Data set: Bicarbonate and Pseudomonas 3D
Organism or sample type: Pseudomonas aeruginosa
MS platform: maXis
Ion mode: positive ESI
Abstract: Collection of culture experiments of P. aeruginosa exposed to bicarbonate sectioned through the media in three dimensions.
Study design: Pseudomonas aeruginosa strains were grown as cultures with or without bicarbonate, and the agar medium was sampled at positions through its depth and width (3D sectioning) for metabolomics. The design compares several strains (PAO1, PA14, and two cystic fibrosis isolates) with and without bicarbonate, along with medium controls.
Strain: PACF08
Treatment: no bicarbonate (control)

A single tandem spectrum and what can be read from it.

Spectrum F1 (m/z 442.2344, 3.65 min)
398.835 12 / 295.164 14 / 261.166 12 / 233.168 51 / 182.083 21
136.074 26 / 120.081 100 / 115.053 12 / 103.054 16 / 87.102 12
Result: Tentative composition C24H32N3O5+. Confidence 0.80.
Peaks:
  295.164 C15H23N2O4+
  182.083 C12H10N2+•
  120.081 C8H10N+
  115.053 C9H7+
  103.054 C8H7+
Structure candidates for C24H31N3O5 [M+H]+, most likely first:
  0.18 Phe-Leu-Tyr, CC(C)CC(NC(=O)C(N)Cc1ccccc1)C(=O)NC(Cc1ccc(O)cc1)C(=O)O
  0.09 Phe-Ile-Tyr, CCC(C)C(NC(=O)C(N)Cc1ccccc1)C(=O)NC(Cc1ccc(O)cc1)C(=O)O
  0.07 Ile-Phe-Tyr, CCC(C)C(N)C(=O)NC(Cc1ccccc1)C(=O)NC(Cc1ccc(O)cc1)C(=O)O
  0.06 Leu-Phe-Tyr, CC(C)CC(N)C(=O)NC(Cc1ccccc1)C(=O)NC(Cc1ccc(O)cc1)C(=O)O
  0.60 something else
